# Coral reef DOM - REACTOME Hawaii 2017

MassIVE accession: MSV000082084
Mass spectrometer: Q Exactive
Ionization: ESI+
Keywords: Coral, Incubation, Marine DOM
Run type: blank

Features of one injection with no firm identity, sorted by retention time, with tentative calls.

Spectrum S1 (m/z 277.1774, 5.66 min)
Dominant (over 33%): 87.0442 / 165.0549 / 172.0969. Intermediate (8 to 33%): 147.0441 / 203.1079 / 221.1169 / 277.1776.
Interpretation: Unassigned.

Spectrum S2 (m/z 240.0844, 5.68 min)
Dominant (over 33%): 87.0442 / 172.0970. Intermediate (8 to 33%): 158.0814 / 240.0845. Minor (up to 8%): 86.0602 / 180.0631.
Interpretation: Ranked ion formulas (unconfirmed): C9H15NNaO5+ (100% of fragment height).

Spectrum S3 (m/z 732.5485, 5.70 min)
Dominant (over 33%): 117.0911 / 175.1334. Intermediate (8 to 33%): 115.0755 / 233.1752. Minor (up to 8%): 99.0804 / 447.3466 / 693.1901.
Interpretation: [M+NH4]+ of C36H74O13, probably PPG (12), CC(O)COC(C)COC(C)COC(C)COC(C)COC(C)COC(C)COC(C)COC(C)COC(C)COC(C)COC(C)CO. Likely class: Organooxygen compounds. Confidence 0.88.
Possible structures for C36H74O13 [M+NH4]+ (probability): 88% PPG (12), CC(O)COC(C)COC(C)COC(C)COC(C)COC(C)COC(C)COC(C)COC(C)COC(C)COC(C)COC(C)CO | 12% not listed
Peak formulas, by exact mass: 233.1752: C12H25O4+ | 175.1334: C9H19O3+ | 117.0911: C6H13O2+ | 115.0755: C6H11O2+ | 99.0804: C6H11O+

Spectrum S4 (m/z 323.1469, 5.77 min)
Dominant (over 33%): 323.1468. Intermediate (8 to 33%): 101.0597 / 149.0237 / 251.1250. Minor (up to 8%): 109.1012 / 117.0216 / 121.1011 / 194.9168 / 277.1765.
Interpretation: Best ion formula, uncertain: C15H24NaO6+. Confidence 0.78.
Peak formulas, by exact mass: 323.1468: C15H24NaO6+ precursor | 251.1250: C12H20NaO4+ | 149.0237: C8H5O3+ | 121.1011: C9H13+ | 109.1012: C8H13+ | 101.0597: C5H9O2+

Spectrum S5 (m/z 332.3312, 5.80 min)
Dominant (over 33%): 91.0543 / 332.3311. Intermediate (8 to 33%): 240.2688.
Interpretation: Tentatively Benzyl-dimethyl-tetradecylammonium, CCCCCCCCCCCCCC[N+](C)(C)Cc1ccccc1 or a related isomer (C23H42N, [M]+). Likely class: Benzene and substituted derivatives. Confidence 0.60.
Possible structures (probability): 60% Benzyl-dimethyl-tetradecylammonium, CCCCCCCCCCCCCC[N+](C)(C)Cc1ccccc1 as [M]+ | 4% Piptamine(antibiotic), CCCCCCCCCCCCCCCN(C)Cc1ccccc1 as [M+H]+ | 36% not listed
Peak formulas, by exact mass: 332.3311: C23H42N+ precursor | 240.2688: C16H34N+ | 91.0543: C7H7+

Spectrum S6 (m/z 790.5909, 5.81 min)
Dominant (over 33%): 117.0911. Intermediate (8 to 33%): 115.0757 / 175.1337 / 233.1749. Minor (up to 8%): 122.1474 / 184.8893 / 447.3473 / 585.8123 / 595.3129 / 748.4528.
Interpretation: [M+NH4]+ of C39H80O14, probably CC(O)COC(C)COC(C)COC(C)COC(C)COC(C)COC(C)COC(C)COC(C)COC(C)COC(C)COC(C)COC(C)CO. Likely class: Organooxygen compounds. Confidence 0.74.
Possible structures for C39H80O14 [M+NH4]+ (probability): 74% CC(O)COC(C)COC(C)COC(C)COC(C)COC(C)COC(C)COC(C)COC(C)COC(C)COC(C)COC(C)COC(C)CO | 26% not listed
Peak formulas, by exact mass: 233.1749: C12H25O4+ | 175.1337: C9H19O3+ | 117.0911: C6H13O2+ | 115.0757: C6H11O2+

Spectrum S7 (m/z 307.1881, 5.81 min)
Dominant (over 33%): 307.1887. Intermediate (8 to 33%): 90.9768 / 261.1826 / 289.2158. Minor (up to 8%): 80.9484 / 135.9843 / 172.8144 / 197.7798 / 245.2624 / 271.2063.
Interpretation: Best ion formula, uncertain: C16H28NaO4+.

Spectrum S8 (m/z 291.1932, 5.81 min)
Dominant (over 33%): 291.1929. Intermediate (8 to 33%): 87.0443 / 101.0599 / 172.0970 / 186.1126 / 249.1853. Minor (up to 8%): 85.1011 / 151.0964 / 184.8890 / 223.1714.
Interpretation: No annotation.
